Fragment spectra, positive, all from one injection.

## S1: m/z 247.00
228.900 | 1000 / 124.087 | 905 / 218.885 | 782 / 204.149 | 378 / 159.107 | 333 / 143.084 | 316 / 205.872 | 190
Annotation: Reads as inorganic or metal-containing ion. A better scan would help confirm this. Estimated probability 0.78. Elutes at 15.5 min.

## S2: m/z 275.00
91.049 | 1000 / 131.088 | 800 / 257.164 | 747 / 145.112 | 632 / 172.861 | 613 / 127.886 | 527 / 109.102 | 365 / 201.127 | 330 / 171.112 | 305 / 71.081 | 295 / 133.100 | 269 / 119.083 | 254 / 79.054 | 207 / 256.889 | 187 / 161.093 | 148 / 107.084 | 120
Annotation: Unassigned. Elutes at 15.5 min.

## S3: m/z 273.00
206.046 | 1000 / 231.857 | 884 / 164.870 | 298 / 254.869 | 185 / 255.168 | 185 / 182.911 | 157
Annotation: Reads as inorganic or metal-containing ion. A better scan would help confirm this. Estimated probability 0.78. Elutes at 15.5 min.

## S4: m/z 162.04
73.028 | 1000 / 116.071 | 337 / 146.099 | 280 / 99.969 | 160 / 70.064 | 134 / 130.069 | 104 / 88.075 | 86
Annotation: No confident match or formula. Elutes at 15.5 min.

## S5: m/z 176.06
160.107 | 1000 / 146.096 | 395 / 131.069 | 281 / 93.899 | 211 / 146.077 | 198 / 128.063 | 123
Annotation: Reads as inorganic or metal-containing ion. A better scan would help confirm this. Estimated probability 0.78. Elutes at 15.5 min.

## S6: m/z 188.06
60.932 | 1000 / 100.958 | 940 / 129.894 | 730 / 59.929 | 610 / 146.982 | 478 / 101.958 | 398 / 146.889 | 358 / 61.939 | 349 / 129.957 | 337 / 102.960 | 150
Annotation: Reads as inorganic or metal-containing ion. Estimated probability 0.80. Elutes at 15.5 min.

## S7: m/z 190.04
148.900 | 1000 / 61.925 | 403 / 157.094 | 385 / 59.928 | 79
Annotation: Reads as inorganic or metal-containing ion. A better scan would help confirm this. Estimated probability 0.78. Elutes at 15.5 min.

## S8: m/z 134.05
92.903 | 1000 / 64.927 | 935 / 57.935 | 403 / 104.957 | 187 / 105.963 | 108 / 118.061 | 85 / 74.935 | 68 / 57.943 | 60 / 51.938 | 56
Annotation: Reads as inorganic or metal-containing ion. Estimated probability 0.80. Elutes at 15.5 min.

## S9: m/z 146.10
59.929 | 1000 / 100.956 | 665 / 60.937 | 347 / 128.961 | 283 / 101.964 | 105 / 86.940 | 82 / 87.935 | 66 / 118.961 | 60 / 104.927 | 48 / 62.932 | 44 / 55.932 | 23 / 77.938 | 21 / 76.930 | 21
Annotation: Reads as inorganic or metal-containing ion. Estimated probability 0.80. Elutes at 15.5 min.

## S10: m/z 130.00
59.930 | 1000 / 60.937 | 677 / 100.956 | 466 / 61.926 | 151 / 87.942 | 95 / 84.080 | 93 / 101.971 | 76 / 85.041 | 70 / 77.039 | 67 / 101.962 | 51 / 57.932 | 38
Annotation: Reads as inorganic or metal-containing ion. Estimated probability 0.80. Elutes at 15.5 min.

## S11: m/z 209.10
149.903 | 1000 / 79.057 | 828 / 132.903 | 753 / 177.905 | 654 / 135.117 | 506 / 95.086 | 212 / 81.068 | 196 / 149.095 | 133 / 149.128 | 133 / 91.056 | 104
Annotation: Reads as inorganic or metal-containing ion. A better scan would help confirm this. Estimated probability 0.78. Elutes at 15.5 min.

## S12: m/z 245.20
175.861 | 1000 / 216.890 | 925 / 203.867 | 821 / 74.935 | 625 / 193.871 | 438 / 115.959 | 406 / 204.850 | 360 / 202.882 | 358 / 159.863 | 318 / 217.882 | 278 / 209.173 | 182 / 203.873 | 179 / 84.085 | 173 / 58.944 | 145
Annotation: Reads as inorganic or metal-containing ion. A better scan would help confirm this. Estimated probability 0.78. Elutes at 15.5 min.

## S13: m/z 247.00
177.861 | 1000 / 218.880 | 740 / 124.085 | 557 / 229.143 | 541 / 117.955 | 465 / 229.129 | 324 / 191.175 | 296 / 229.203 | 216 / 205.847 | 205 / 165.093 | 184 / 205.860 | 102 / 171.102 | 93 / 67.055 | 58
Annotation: Reads as inorganic or metal-containing ion. A better scan would help confirm this. Estimated probability 0.78. Elutes at 15.5 min.

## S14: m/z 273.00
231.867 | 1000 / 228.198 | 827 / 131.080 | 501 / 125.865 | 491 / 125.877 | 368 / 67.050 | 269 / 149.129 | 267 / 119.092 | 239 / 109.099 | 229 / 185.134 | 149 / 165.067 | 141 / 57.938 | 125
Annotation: Reads as inorganic or metal-containing ion. A better scan would help confirm this. Estimated probability 0.78. Elutes at 15.5 min.

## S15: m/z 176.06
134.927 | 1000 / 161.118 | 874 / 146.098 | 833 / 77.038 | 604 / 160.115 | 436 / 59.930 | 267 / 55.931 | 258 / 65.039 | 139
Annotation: Reads as inorganic or metal-containing ion. A better scan would help confirm this. Estimated probability 0.78. Elutes at 15.5 min.

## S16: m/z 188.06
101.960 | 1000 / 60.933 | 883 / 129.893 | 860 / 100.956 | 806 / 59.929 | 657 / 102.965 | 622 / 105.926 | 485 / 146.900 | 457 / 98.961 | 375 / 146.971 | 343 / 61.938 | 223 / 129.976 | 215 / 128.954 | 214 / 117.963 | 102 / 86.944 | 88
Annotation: Reads as inorganic or metal-containing ion. A better scan would help confirm this. Estimated probability 0.78. Elutes at 15.5 min.

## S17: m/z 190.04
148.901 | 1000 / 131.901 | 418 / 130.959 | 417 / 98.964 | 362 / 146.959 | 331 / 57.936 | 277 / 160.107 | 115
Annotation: Reads as inorganic or metal-containing ion. A better scan would help confirm this. Estimated probability 0.78. Elutes at 15.5 min.

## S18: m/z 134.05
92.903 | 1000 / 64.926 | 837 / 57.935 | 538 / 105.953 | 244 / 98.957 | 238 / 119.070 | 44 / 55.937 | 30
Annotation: Reads as inorganic or metal-containing ion. Estimated probability 0.80. Elutes at 15.6 min.

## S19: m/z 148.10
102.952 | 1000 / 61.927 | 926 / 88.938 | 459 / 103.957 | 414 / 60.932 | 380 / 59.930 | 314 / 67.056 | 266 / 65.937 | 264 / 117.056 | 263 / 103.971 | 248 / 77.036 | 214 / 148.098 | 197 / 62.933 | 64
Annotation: Reads as inorganic or metal-containing ion. A better scan would help confirm this. Estimated probability 0.78. Elutes at 15.6 min.

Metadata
Sample origin: Mus musculus
MS platform: ABI Sciex 5600 TripleTOF
Sample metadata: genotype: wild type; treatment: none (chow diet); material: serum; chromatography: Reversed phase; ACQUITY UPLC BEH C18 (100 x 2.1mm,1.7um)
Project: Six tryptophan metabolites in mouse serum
